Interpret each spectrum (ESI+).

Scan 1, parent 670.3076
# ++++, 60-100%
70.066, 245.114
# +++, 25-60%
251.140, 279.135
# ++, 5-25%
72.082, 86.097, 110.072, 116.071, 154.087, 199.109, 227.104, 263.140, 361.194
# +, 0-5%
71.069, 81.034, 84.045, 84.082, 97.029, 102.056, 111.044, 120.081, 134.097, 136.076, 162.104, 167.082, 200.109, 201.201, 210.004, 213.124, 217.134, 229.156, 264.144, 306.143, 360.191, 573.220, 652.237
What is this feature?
By mass alone: 154.087 C8H12NO2+, 116.071 C5H10NO2+, 110.072 C5H8N3+, 86.097 C5H12N+, 72.082 C4H10N+. Eluted at 532 s.

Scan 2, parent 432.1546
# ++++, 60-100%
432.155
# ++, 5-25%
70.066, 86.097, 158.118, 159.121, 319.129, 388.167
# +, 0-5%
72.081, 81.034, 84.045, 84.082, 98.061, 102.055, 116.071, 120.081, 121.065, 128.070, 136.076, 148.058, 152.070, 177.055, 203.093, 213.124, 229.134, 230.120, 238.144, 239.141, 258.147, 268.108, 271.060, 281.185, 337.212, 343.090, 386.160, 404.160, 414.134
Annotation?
Precursor loses CO2 to 388.167. By mass alone: 158.118 C8H16NO2+, 136.076 C8H10NO+, 121.065 C8H9O+, 120.081 C8H10N+, 116.071 C5H10NO2+, 102.055 C4H8NO2+, 98.061 C5H8NO+, 86.097 C5H12N+, 84.082 C5H10N+, 84.045 C4H6NO+, 81.034 C5H5O+, 72.081 C4H10N+, 70.066 C4H8N+. Eluted at 533 s.

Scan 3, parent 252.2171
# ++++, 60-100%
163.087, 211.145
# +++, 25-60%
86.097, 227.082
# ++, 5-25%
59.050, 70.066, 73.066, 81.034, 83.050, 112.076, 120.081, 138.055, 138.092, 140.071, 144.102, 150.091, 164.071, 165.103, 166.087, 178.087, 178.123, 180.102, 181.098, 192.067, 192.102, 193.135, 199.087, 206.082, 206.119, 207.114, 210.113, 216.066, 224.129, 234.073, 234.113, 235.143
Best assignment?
Unknown. Eluted at 534 s.

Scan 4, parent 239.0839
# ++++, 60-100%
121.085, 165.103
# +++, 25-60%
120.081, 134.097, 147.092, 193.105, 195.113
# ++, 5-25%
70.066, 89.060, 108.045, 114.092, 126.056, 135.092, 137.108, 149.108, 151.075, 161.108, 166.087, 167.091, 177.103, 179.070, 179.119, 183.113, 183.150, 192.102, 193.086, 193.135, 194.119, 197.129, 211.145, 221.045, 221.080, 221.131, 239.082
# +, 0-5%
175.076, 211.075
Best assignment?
By mass alone: 165.103 C9H13N2O+, 161.108 C10H13N2+, 149.108 C9H13N2+, 147.092 C9H11N2+, 137.108 C8H13N2+, 135.092 C8H11N2+, 134.097 C9H12N+, 126.056 C6H8NO2+, 120.081 C8H10N+, 114.092 C6H12NO+, 108.045 C6H6NO+, 70.066 C4H8N+. Eluted at 533 s.

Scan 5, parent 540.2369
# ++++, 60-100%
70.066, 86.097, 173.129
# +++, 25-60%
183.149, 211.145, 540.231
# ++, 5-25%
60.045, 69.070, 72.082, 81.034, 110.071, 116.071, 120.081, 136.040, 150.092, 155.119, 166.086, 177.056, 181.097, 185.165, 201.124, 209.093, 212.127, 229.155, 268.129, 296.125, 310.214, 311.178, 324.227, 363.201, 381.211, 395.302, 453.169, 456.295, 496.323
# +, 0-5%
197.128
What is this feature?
By mass alone: 173.129 C8H17N2O2+, 155.119 C8H15N2O+, 150.092 C9H12NO+, 120.081 C8H10N+, 116.071 C5H10NO2+, 110.071 C5H8N3+, 86.097 C5H12N+, 81.034 C5H5O+, 72.082 C4H10N+, 70.066 C4H8N+, 69.070 C5H9+, 60.045 C2H6NO+. Eluted at 535 s.

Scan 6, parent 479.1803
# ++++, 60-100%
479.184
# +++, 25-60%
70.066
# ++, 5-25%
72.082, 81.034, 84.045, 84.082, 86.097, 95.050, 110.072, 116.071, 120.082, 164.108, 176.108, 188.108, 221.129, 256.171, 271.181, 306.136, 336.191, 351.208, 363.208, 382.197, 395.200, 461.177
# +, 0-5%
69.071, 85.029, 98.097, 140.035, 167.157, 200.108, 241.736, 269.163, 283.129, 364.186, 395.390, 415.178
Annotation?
By mass alone: 164.108 C10H14NO+, 140.035 C6H6NO3+, 116.071 C5H10NO2+, 110.072 C5H8N3+, 95.050 C6H7O+, 86.097 C5H12N+, 85.029 C4H5O2+, 84.082 C5H10N+, 81.034 C5H5O+, 70.066 C4H8N+. Ranked ion formulas (unconfirmed): C18H31N4O9S+ (78% of fragment height). Eluted at 532 s.

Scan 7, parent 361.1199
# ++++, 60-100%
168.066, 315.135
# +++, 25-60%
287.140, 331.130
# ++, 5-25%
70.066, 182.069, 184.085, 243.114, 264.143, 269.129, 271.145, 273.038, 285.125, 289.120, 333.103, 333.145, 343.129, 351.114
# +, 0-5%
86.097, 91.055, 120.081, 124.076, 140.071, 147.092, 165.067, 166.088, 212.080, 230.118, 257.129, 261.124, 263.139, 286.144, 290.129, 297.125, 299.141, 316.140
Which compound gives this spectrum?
Probably not a sample metabolite as such: calcium adduct ion, CaC14H26N2O4Cl+. (p = 0.55). Eluted at 532 s.

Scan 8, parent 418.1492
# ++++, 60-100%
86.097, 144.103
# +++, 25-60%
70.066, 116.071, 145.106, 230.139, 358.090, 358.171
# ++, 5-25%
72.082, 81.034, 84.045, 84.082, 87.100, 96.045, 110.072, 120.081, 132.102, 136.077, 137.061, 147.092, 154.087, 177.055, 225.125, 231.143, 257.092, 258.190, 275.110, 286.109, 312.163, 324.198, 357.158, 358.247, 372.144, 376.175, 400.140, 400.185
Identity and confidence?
Precursor loses H2O to 400.140. By mass alone: 154.087 C8H12NO2+, 144.103 C7H14NO2+, 137.061 C8H9O2+, 136.077 C8H10NO+, 132.102 C6H14NO2+, 120.081 C8H10N+, 116.071 C5H10NO2+, 110.072 C5H8N3+, 96.045 C5H6NO+, 86.097 C5H12N+, 84.082 C5H10N+, 84.045 C4H6NO+, 81.034 C5H5O+, 72.082 C4H10N+, 70.066 C4H8N+. Eluted at 535 s.

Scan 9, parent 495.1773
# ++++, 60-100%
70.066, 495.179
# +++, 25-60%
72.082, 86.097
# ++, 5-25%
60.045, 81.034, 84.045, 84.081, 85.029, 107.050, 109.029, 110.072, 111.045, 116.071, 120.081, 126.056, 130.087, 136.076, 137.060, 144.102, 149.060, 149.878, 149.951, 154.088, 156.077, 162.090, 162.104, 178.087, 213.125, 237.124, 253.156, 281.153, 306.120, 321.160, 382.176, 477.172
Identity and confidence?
By mass alone: 156.077 C6H10N3O2+, 144.102 C7H14NO2+, 136.076 C8H10NO+, 130.087 C6H12NO2+, 120.081 C8H10N+, 116.071 C5H10NO2+, 111.045 C6H7O2+, 110.072 C5H8N3+, 109.029 C6H5O2+, 107.050 C7H7O+, 86.097 C5H12N+, 85.029 C4H5O2+, 84.081 C5H10N+, 84.045 C4H6NO+, 81.034 C5H5O+. Eluted at 532 s.

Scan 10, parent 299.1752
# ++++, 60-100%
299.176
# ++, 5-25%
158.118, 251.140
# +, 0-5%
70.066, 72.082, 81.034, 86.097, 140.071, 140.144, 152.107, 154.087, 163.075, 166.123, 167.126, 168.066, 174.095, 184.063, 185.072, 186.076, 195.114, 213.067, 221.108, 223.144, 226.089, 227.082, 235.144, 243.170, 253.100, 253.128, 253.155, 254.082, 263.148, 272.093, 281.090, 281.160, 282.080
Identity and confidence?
By mass alone: 166.123 C10H16NO+, 158.118 C8H16NO2+, 154.087 C8H12NO2+, 152.107 C9H14NO+, 140.144 C9H18N+, 86.097 C5H12N+, 81.034 C5H5O+, 72.082 C4H10N+, 70.066 C4H8N+. Eluted at 535 s.

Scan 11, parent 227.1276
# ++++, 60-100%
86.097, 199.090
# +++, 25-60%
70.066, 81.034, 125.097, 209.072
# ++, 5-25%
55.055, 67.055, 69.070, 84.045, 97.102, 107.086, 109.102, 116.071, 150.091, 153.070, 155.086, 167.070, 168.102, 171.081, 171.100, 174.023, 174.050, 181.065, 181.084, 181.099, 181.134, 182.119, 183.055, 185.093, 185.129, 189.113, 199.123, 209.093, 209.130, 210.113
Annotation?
By mass alone: 125.097 C8H13O+, 109.102 C8H13+, 107.086 C8H11+, 97.102 C7H13+, 86.097 C5H12N+, 81.034 C5H5O+, 69.070 C5H9+, 67.055 C5H7+. Eluted at 534 s.

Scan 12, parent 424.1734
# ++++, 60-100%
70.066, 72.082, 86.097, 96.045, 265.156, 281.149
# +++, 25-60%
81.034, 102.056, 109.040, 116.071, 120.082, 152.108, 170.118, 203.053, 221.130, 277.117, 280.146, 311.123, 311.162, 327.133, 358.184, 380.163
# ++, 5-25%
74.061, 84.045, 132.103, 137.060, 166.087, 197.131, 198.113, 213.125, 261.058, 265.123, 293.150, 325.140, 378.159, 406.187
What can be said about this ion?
By mass alone: 170.118 C9H16NO2+, 152.108 C9H14NO+, 132.103 C6H14NO2+, 120.082 C8H10N+, 116.071 C5H10NO2+, 109.040 C5H5N2O+, 102.056 C4H8NO2+, 96.045 C5H6NO+, 86.097 C5H12N+, 81.034 C5H5O+, 72.082 C4H10N+, 70.066 C4H8N+. Eluted at 534 s.

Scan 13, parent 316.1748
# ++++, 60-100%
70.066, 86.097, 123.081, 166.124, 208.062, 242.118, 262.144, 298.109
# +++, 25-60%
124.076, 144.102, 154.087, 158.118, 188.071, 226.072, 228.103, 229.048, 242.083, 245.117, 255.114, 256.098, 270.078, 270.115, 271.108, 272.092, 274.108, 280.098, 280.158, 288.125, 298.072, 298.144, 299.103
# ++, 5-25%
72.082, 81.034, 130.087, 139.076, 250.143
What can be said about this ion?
Precursor loses 3 H2O to 262.144. By mass alone: 166.124 C10H16NO+, 158.118 C8H16NO2+, 154.087 C8H12NO2+, 144.102 C7H14NO2+, 130.087 C6H12NO2+, 124.076 C7H10NO+, 123.081 C8H11O+, 86.097 C5H12N+, 81.034 C5H5O+, 72.082 C4H10N+, 70.066 C4H8N+. Eluted at 533 s.

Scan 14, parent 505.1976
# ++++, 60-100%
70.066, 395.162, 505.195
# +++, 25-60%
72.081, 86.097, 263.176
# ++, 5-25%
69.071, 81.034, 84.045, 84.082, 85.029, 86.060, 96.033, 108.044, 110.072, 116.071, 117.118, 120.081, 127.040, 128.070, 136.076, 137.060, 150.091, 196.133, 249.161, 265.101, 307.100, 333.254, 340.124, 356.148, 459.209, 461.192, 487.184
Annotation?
By mass alone: 136.076 C8H10NO+, 127.040 C6H7O3+, 120.081 C8H10N+, 116.071 C5H10NO2+, 110.072 C5H8N3+, 108.044 C6H6NO+, 86.097 C5H12N+, 85.029 C4H5O2+, 84.082 C5H10N+, 84.045 C4H6NO+, 81.034 C5H5O+, 72.081 C4H10N+, 70.066 C4H8N+. Eluted at 535 s.

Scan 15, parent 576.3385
# ++++, 60-100%
70.066 [C4H8N+], 197.129 [C10H17N2O2+]
# +++, 25-60%
86.097 [C5H12N+], 169.134 [C9H17N2O+]
# ++, 5-25%
72.082 [C4H10N+], 81.034 [C5H5O+], 84.045 [C4H6NO+], 84.081 [C5H10N+], 86.061 [C4H8NO+], 99.044 [C5H7O2+], 102.056 [C4H8NO2+], 110.072 [C5H8N3+], 116.071 [C5H10NO2+], 120.081 [C8H10N+], 121.029 [C7H5O2+], 136.077 [C8H10NO+], 137.060 [C8H9O2+], 156.077 [C6H10N3O2+], 162.103 [C9H12N3+], 166.087 [C9H12NO2+], 177.055 [C10H9O3+], 187.145 [C9H19N2O2+], 215.140 [C10H19N2O3+], 221.111, 263.141 [C14H19N2O3+], 267.137, 310.213 [C16H28N3O3+], 332.160, 495.120, 532.219
Best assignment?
C29H46N5O7+; most likely C29H45N5O7 as [M+H]+. No structure assigned. (p = 0.75). Eluted at 532 s.
Candidates for C29H45N5O7 [M+H]+, with the chance of each: CCC(C)C(NC(=O)CCCNC(=O)C(N)C(C)C)C(=O)N1CCCC1C(=O)NC(Cc1ccc(O)cc1)C(=O)O (0.04) | CCC(C)C(NC(=O)C(NC(=O)C1CCCN1C(=O)C(N)C(C)O)C(C)C)C(=O)NC(Cc1ccccc1)C(=O)O (in silico) (0.03) | CC(C)CC(N)C(=O)N1CCCC1C(=O)NC(C(=O)NC(Cc1ccccc1)C(=O)NC(C(=O)O)C(C)O)C(C)C (in silico) (0.03) | other (0.90)

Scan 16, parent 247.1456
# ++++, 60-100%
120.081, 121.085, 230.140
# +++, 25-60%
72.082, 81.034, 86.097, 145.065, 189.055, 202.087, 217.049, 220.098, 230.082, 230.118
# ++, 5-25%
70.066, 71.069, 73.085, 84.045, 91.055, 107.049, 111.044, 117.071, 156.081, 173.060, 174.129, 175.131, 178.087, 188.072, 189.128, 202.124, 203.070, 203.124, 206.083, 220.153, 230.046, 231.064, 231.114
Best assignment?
By mass alone: 174.129 C12H16N+, 156.081 C11H10N+, 145.065 C10H9O+, 120.081 C8H10N+, 117.071 C9H9+, 111.044 C6H7O2+, 107.049 C7H7O+, 91.055 C7H7+, 86.097 C5H12N+, 84.045 C4H6NO+, 81.034 C5H5O+. Eluted at 534 s.

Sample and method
Source given for the study: cereal vinegar sediment (food)
Acquired on: Q Exactive HF-X
Run details: material: cereal vinegar sediment; extract: 80% methanol; method: positive mode, HSS T3, Q Exactive HF-X
Project: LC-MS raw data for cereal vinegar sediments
Keywords: cereal vinegar sediment, LC-MS
